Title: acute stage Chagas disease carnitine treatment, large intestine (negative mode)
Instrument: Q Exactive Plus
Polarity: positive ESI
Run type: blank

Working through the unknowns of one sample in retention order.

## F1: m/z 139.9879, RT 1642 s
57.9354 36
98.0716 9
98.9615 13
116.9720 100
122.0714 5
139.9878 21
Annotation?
No confident formula. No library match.

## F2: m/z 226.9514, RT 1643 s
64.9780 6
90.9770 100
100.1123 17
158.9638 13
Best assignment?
Probably not a sample metabolite as such: salt cluster ion, C3H3O6Na4+.

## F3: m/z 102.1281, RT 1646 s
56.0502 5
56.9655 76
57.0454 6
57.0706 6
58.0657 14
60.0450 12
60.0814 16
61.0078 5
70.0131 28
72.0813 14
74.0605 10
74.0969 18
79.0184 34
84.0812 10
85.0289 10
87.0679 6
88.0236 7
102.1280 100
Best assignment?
Precursor loses C2H4 to 74.0969, C3H6 to 60.0814. No confident formula. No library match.

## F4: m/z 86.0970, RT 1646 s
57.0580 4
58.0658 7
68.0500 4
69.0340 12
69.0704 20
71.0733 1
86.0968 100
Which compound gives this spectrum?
Precursor loses NH3 to 69.0704, C2H4 to 58.0658. No confident formula. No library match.

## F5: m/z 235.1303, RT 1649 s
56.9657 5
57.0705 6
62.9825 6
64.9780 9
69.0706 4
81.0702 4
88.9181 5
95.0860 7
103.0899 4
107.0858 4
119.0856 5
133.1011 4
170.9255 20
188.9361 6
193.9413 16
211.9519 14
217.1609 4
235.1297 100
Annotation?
Fragments with one fitting formula: 107.0858 C8H11+, 95.0860 C7H11+, 81.0702 C6H9+. No confident formula. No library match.

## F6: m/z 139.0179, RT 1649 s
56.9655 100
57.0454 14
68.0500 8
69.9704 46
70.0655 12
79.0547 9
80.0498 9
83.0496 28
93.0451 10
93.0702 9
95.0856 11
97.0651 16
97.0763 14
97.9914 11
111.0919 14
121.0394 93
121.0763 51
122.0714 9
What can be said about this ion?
No confident formula. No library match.

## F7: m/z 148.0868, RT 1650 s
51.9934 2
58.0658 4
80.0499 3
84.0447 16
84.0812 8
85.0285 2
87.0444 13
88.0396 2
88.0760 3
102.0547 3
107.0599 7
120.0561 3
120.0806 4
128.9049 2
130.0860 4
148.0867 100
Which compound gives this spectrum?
Ion formula probably C8H10N3+.

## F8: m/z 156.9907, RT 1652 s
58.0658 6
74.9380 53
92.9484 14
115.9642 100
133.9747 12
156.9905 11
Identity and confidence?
Reads as inorganic or metal-containing ion.

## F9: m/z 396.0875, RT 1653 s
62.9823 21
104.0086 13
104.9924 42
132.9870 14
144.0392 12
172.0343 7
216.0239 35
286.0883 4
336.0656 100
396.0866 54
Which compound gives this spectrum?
Precursor loses C2H4O2 to 336.0656, C6H12O6 to 216.0239. Candidate ion formulas, none certain: C14H23NO8PS+, score 0.10. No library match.

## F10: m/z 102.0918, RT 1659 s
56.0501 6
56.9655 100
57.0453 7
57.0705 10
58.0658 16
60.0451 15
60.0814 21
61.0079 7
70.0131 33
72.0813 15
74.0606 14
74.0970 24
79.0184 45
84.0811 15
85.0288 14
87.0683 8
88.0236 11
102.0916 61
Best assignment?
Precursor loses H2O to 84.0811, CO to 74.0970, C2H2O to 60.0814, C3H6 to 60.0451. Fragments with one fitting formula: 84.0811 C5H10N+. Often a marker: 84.0811 (lysine or pipecolate immonium); isomers are possible. No confident formula. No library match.

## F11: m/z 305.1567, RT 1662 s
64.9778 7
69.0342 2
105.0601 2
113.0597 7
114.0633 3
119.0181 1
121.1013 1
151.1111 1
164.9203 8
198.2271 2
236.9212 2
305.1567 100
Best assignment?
Fragments with one fitting formula: 121.1013 C9H13+, 113.0597 C6H9O2+. No confident formula. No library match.

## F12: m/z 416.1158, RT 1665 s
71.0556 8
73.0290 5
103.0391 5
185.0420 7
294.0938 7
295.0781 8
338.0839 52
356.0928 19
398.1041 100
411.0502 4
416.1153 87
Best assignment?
C15H23NNaO11+; most likely C15H23NO11 as [M+Na]+. No structure assigned.

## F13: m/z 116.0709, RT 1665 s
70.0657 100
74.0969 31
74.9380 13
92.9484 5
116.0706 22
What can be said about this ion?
[M+H]+ of C5H9NO2, probably Proline, O=C(O)C1CCCN1. Class: Carboxylic acids and derivatives.
Assigned peaks: 70.0657 C4H8N+ pyrrolinium (proline/pyrrolidine immonium); 116.0706 precursor
Candidates for C5H9NO2 [M+H]+, with the chance of each: Proline, O=C(O)C1CCCN1: 81%; 2-(prop-1-enylamino)acetic acid, CC=CNCC(=O)O: 3%; none of these: 16%

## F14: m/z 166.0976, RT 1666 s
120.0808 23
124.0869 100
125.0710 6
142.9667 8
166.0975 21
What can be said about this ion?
C8H12N3O+; most likely C8H11N3O as [M+H]+. No structure assigned. Class: Organonitrogen compounds.
Assigned peaks: 124.0869 C6H10N3+ (C2H2O lost); 125.0710 C6H9N2O+ (C2H3N lost); 166.0975 precursor

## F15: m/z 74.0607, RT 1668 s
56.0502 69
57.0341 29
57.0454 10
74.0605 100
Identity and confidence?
Ion formula probably C3H8NO+.
Assigned peaks: 56.0502 C3H6N+ (H2O lost); 57.0341 C3H5O+ (NH3 lost); 74.0605 precursor
Candidates for C3H7NO [M+H]+, with the chance of each: 2-aminoprop-2-en-1-ol, C=C(N)CO: 15%; N-Methylacetamide, CNC(C)=O: 11%; Propanamide, CCC(N)=O: 9%; 3-aminoprop-2-en-1-ol, NC=CCO: 8%; Aminoacetone, CC(=O)CN: 7%; none of these: 50%

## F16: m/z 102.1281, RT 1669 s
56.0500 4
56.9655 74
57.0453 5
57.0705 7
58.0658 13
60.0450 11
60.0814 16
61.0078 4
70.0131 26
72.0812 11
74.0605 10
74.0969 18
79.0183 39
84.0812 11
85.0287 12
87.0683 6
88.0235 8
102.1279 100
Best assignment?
Precursor loses C2H4 to 74.0969, C3H6 to 60.0814. Fragments with one fitting formula: 74.0969 C4H12N+, 72.0812 C4H10N+. No confident formula. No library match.

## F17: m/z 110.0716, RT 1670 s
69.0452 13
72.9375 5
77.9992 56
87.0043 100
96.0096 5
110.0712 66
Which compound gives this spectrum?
C5H8N3+; most likely C5H7N3 as [M+H]+. No structure assigned. Some main peaks are unassigned, so the spectrum may be mixed.

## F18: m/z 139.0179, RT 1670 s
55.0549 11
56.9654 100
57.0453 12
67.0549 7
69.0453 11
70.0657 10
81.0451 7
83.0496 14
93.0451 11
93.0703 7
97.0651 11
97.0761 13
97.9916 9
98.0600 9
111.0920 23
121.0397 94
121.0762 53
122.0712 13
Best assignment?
No confident formula. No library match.

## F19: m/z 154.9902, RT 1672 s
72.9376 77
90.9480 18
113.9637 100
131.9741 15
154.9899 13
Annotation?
Reads as inorganic or metal-containing ion.

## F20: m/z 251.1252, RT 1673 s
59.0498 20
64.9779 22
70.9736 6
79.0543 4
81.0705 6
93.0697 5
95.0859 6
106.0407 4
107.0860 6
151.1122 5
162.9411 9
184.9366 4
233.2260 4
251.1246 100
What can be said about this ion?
Ion formula probably C12H20NaO4+. The call may need more than this one scan.
Assigned peaks: 59.0498 C3H7O+; 70.9736 NaO3+; 79.0543 C6H7+; 81.0705 C6H9+; 93.0697 C7H9+; 95.0859 C7H11+; 106.0407 C7H6O+•; 107.0860 C8H11+; 151.1122 C10H15O+; 251.1246 precursor

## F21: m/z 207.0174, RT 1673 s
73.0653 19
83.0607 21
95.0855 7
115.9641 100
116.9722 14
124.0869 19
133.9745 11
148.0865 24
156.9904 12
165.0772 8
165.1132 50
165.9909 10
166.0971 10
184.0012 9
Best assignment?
Fragments with one fitting formula: 83.0607 C4H7N2+. No confident formula. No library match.

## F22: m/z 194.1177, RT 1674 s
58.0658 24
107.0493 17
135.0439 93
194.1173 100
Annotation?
[M]+ of C11H16NO2; best candidate, uncertain: (4-carboxyphenyl)methyl-trimethylazanium, C[N+](C)(C)Cc1ccc(C(=O)O)cc1.
Assigned peaks: 58.0658 C3H8N+; 107.0493 C7H7O+ (C4H9NO lost); 135.0439 C8H7O2+ (C3H9N lost); 194.1173 precursor
Candidates for C11H16NO2 [M]+, with the chance of each: (4-carboxyphenyl)methyl-trimethylazanium, C[N+](C)(C)Cc1ccc(C(=O)O)cc1: 58%; (3-carboxyphenyl)methyl-trimethylazanium, C[N+](C)(C)Cc1cccc(C(=O)O)c1: 6%; none of these: 36%

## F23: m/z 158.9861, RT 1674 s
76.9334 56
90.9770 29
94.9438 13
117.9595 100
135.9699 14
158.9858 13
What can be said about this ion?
Reads as inorganic or metal-containing ion.

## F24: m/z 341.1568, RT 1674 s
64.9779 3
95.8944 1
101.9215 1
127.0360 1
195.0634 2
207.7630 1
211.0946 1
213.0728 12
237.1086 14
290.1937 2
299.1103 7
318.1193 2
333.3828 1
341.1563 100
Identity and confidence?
C15H26NaO7+; most likely C15H26O7 as [M+Na]+. No structure assigned.

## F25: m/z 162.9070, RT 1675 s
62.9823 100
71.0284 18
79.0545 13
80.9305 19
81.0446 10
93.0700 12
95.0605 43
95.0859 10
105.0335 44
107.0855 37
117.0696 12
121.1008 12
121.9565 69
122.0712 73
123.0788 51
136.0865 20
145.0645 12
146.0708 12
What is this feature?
No confident formula. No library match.
